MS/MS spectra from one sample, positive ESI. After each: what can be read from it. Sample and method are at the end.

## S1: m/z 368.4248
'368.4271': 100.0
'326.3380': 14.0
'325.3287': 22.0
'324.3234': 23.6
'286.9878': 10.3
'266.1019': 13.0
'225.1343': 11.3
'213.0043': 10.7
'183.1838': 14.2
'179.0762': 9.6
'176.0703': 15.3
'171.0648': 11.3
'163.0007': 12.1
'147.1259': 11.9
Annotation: Best ion formula, uncertain: C25H54N+. This scan alone may not settle the call. Some main peaks are unassigned, so the spectrum may be mixed. RT = 10.6 min

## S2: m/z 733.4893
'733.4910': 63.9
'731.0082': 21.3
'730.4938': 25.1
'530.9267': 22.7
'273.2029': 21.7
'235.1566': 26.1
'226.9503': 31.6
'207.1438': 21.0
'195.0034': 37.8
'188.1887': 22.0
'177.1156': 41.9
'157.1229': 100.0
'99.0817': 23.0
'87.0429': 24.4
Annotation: Fragments with one fitting formula: 157.1229 C9H17O2+, 87.0429 C4H7O2+. RT = 10.8 min

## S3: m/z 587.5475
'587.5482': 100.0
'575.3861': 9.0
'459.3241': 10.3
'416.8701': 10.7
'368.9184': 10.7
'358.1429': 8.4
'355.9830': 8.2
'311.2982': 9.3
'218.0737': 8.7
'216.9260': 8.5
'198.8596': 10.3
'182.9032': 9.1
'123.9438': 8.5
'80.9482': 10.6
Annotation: Best ion formula, uncertain: C36H72N2NaO2+. Another ion of the same compound would help confirm this. RT = 10.9 min

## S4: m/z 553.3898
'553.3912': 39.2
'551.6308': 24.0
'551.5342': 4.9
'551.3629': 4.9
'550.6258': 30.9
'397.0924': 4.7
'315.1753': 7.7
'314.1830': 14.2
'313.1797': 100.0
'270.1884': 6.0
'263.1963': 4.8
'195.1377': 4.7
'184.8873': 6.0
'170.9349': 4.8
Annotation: [M+Na]+ of C33H54O5; a weak lead is vitamin e succinate, Cc1c(C)c2c(c(C)c1OC(=O)CCC(=O)O)CCC(C)(CCCC(C)CCCC(C)CCCC(C)C)O2 or something close to it. This scan alone may not settle the call. RT = 10.9 min.
Peak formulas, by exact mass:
  m/z 195.1377 C12H19O2+
  m/z 263.1963 C15H28NaO2+
  m/z 313.1797 C20H25O3+
Structure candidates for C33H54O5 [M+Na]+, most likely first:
  vitamin e succinate, Cc1c(C)c2c(c(C)c1OC(=O)CCC(=O)O)CCC(C)(CCCC(C)CCCC(C)CCCC(C)C)O2: 0.55
  other: 0.45

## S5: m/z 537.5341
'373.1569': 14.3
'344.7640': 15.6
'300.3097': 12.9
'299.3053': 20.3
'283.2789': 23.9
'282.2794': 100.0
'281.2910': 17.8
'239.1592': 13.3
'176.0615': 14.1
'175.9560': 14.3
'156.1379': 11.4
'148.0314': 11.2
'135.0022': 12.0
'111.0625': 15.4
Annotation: Best ion formula, uncertain: C34H69N2O2+. Some main peaks are unassigned, so the spectrum may be mixed. RT = 11.0 min

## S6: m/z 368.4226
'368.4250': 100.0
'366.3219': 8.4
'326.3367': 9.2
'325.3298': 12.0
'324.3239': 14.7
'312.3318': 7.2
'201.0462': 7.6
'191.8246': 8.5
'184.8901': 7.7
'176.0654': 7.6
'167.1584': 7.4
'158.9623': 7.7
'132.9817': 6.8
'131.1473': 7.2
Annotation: Best ion formula, uncertain: C25H54N+. This scan alone may not settle the call. RT = 11.1 min

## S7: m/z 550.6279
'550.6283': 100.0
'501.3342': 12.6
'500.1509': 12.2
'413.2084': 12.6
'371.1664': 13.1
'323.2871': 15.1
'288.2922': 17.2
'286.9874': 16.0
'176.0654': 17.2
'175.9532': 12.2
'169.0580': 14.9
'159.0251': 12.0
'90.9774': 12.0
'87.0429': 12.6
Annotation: Best ion formula, uncertain: C38H80N+. Some main peaks are unassigned, so the spectrum may be mixed. RT = 11.5 min

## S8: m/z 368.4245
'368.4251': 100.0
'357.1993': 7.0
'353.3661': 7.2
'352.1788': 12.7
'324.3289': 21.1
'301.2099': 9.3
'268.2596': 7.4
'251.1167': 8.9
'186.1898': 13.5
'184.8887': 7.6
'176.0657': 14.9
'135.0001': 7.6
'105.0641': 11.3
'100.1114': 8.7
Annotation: Best ion formula, uncertain: C25H54N+. This scan alone may not settle the call. RT = 11.7 min

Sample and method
Organism: Pseudomonas aeruginosa
Mass spectrometer: maXis
Preparation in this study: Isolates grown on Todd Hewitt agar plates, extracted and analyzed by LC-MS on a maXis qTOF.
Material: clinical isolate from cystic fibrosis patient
Medium: Todd Hewitt agar
Data set: CF Strains Todd Hewitt Agar
Keywords: Cystic fibrosis, bacterial isolates
MassIVE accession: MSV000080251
